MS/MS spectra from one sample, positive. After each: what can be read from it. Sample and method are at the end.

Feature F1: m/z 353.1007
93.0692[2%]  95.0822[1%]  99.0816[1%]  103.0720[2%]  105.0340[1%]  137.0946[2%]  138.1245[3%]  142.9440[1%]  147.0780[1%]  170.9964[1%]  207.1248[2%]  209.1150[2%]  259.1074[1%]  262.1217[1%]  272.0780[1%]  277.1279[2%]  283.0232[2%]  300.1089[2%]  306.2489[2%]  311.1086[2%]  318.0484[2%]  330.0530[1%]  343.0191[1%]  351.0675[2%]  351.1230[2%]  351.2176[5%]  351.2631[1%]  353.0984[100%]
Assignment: Ion formula probably C18H18NaO6+. This scan alone may not settle the call. Observed at 280 s.

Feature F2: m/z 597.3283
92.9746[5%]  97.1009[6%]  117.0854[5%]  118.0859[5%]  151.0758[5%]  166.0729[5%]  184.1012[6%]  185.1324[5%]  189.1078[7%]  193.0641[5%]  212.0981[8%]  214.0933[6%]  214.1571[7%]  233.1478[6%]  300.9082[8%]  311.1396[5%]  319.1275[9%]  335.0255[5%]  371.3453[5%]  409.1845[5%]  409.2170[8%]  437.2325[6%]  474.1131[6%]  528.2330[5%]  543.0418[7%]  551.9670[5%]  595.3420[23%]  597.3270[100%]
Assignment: Fragments with one fitting formula: 151.0758 C9H11O2+, 118.0859 C5H12NO2+, 97.1009 C7H13+. Observed at 307 s.

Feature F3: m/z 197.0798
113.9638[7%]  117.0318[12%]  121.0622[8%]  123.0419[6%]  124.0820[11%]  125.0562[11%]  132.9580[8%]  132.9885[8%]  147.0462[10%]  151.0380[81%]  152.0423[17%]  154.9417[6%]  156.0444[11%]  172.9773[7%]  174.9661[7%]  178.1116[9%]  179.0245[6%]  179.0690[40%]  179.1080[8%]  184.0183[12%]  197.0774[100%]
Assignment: Candidate ion formulas, none certain: C10H13O4+ (22% of fragment height). Precursor loses H2O to 179.0690, C2H6O to 151.0380. Observed at 138 s.

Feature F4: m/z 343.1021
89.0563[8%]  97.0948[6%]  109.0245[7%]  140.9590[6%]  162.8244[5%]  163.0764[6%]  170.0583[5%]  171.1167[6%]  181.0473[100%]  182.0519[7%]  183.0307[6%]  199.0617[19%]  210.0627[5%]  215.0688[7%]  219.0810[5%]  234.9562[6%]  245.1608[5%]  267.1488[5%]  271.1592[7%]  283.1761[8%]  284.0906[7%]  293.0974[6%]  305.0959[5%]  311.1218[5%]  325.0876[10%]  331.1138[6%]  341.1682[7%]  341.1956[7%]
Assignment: Ion formula probably C15H19O9+. Much of the strong signal is not assigned to this ion. Observed at 173 s.

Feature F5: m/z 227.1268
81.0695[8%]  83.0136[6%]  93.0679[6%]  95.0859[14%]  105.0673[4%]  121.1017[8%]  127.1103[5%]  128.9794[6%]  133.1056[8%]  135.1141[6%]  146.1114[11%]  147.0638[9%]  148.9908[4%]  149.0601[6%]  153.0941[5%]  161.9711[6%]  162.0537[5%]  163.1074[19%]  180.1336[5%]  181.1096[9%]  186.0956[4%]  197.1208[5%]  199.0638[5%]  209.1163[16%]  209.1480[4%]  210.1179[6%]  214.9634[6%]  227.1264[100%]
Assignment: Ion formula probably C12H19O4+. The call may need more than this one scan. Observed at 220 s.

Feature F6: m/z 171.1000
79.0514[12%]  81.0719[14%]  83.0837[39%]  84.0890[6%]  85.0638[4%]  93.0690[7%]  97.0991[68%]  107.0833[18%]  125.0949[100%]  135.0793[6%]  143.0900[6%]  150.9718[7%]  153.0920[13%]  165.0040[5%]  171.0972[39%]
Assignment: Precursor loses CH2O2 to 125.0949, CH2O2 + H2O to 107.0833, C2H2O3 to 97.0991. Fragments with one fitting formula: 93.0690 C7H9+. Observed at 186 s.

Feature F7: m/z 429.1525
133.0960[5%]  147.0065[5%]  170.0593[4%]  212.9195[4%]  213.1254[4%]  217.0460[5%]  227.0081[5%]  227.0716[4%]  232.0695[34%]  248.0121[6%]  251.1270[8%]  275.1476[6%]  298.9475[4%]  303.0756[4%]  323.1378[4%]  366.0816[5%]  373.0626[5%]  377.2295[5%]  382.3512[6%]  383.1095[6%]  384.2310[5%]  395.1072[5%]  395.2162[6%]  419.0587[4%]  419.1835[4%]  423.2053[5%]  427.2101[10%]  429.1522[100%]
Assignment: Ion formula C21H26NaO8+; adduct and structure open. Observed at 190 s.

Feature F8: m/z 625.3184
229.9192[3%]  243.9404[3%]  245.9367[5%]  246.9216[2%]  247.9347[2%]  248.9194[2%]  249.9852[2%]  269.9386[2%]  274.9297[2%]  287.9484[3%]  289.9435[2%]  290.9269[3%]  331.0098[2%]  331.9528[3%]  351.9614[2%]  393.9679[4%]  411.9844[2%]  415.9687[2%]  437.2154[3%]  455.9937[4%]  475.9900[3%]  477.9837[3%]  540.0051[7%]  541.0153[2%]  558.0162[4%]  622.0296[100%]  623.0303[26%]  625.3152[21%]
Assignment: Ion formula C30H50NaO12+; adduct and structure open. Another ion of the same compound would help confirm this. Much of the strong signal is not assigned to this ion. Observed at 312 s.

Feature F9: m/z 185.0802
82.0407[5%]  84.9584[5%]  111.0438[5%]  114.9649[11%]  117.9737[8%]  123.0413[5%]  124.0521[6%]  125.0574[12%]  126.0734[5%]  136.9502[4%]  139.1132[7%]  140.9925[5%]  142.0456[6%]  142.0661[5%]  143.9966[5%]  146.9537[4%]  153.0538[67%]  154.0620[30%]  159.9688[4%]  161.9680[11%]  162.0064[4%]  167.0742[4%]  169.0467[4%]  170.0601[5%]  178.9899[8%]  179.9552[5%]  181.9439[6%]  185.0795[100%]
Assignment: [M+H]+ of C9H12O4; best candidate, uncertain: 3,4,5-Trimethoxyphenol, COc1cc(O)cc(OC)c1OC. Observed at 133 s.
Structure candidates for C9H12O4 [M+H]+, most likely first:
3,4,5-Trimethoxyphenol, COc1cc(O)cc(OC)c1OC: 0.57
2,4,5-trimethoxyphenol, COc1cc(OC)c(OC)cc1O: 0.06
2,3,5-trimethoxyphenol, COc1cc(O)c(OC)c(OC)c1: 0.04
2,4,6-Trimethoxyphenol, COc1cc(OC)c(O)c(OC)c1: 0.03
none of these: 0.30
Peak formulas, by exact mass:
185.0795 = C9H13O4+ (precursor)
154.0620 = C8H10O3+•
153.0538 = C8H9O3+ (loss of CH4O)
111.0438 = C6H7O2+ (loss of C3H6O2)

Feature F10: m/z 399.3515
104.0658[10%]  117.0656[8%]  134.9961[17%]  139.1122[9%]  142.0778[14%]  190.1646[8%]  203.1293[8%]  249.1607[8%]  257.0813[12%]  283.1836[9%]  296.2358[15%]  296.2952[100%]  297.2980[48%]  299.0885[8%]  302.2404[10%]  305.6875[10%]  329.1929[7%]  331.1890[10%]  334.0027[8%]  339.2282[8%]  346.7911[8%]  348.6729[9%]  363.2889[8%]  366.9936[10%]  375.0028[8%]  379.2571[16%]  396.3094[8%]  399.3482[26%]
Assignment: Fragments with one fitting formula: 139.1122 C9H15O+, 117.0656 C4H9N2O2+. Observed at 350 s.

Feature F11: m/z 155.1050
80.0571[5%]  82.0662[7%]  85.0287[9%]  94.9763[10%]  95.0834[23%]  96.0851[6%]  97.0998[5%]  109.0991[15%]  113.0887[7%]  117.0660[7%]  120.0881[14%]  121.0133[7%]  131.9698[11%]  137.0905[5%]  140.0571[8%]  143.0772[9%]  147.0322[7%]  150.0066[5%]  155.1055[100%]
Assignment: Precursor loses CH2O2 to 109.0991, C2H4O2 to 95.0834. Fragments with one fitting formula: 85.0287 C4H5O2+. Observed at 224 s.

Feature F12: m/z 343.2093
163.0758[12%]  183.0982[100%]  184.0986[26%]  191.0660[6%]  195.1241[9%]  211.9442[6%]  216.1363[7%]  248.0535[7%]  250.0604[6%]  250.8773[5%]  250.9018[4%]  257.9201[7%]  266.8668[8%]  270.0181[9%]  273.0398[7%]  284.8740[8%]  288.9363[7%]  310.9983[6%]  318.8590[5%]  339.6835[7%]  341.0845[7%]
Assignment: Ion formula probably C16H32NaO6+. Observed at 86 s.
Peak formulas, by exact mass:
183.0982 = C8H16NaO3+
163.0758 = C10H11O2+

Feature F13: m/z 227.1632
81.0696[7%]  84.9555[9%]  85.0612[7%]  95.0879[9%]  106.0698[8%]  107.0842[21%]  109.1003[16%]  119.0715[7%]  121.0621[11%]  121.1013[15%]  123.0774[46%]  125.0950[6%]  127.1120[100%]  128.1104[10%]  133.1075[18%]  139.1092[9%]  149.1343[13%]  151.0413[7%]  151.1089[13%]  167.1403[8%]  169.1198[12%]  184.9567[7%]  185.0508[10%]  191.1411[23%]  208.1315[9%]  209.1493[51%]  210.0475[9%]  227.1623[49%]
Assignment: Ion formula probably C13H23O3+. Observed at 178 s.

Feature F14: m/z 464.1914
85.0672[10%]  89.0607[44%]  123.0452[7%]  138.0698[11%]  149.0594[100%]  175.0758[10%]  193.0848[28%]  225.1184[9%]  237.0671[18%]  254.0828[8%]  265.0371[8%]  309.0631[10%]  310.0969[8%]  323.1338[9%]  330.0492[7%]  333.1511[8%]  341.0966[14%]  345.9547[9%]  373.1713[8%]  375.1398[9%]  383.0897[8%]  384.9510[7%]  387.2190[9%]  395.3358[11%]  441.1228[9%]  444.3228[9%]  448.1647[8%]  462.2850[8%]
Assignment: Ion formula probably C23H30NO9+. Observed at 273 s.
Peak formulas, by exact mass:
323.1338 = C13H23O9+
193.0848 = C11H13O3+
175.0758 = C11H11O2+
149.0594 = C9H9O2+

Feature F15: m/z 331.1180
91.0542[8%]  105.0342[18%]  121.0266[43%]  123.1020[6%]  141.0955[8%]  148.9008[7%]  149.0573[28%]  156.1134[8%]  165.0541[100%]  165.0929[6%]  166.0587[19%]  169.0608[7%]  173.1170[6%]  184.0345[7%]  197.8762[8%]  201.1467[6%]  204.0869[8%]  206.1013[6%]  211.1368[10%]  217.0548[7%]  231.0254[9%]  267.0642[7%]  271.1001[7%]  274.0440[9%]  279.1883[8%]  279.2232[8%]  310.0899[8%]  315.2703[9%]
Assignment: Ion formula probably C18H19O6+. Observed at 275 s.
Peak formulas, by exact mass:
267.0642 = C16H11O4+ (loss of C2H8O2)
165.0541 = C9H9O3+
105.0342 = C7H5O+
91.0542 = C7H7+

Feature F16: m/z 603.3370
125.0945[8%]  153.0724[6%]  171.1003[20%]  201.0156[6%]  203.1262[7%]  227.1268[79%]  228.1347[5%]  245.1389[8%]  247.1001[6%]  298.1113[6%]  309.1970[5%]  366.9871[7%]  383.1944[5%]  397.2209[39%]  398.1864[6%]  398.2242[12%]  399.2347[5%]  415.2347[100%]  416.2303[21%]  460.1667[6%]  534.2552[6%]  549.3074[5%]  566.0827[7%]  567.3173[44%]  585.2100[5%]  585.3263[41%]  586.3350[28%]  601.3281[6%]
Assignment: Ion formula C30H51O12+; adduct and structure open. Observed at 312 s.
Peak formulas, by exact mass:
586.3350 = C30H50O11+•
585.3263 = C30H49O11+ (loss of H2O)
567.3173 = C30H47O10+ (loss of 2 H2O)
549.3074 = C30H45O9+ (loss of 3 H2O)
399.2347 = C21H35O7+
397.2209 = C21H33O7+
245.1389 = C12H21O5+
227.1268 = C12H19O4+
203.1262 = C10H19O4+
171.1003 = C9H15O3+

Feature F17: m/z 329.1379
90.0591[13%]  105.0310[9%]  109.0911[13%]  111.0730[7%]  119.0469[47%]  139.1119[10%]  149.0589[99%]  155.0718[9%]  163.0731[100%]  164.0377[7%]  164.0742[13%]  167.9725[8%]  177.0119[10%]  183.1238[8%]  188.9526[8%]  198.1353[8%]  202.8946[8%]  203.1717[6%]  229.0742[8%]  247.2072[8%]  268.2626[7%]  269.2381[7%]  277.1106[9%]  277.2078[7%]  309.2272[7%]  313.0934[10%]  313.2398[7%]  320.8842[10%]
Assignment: Ion formula probably C19H21O5+. This scan alone may not settle the call. Much of the strong signal is not assigned to this ion. Observed at 341 s.

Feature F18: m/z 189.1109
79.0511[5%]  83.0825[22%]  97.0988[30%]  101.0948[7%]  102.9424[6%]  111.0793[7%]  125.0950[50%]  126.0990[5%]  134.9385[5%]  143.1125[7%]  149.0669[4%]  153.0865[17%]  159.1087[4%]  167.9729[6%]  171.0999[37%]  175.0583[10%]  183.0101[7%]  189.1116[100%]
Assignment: Ion formula C9H17O4+; adduct and structure open. This scan alone may not settle the call. Observed at 187 s.

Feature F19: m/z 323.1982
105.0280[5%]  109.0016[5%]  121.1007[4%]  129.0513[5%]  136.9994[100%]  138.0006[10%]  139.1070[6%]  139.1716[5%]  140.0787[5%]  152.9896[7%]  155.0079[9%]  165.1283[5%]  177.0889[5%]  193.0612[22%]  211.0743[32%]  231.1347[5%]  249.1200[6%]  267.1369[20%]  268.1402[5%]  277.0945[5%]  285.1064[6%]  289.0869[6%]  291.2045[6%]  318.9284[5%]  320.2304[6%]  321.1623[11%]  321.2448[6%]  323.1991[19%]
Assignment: Ion formula probably C20H28NaO2+. Another ion of the same compound would help confirm this. Observed at 347 s.
Peak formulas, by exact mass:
323.1991 = C20H28NaO2+ (precursor)
231.1347 = C13H20NaO2+ (loss of C7H8)
193.0612 = C12H10NaO+
177.0889 = C9H14NaO2+
121.1007 = C9H13+

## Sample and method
Organism: Homo sapiens
Instrument: maXis impact HD
Preparation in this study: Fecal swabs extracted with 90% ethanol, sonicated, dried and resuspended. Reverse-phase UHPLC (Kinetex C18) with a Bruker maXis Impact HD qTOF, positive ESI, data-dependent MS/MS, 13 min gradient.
Extract: 90% ethanol-water
Material: stool (fecal swab)
Method: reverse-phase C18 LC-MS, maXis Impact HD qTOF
Data set: American Gut Phase 1 - Metabolomics
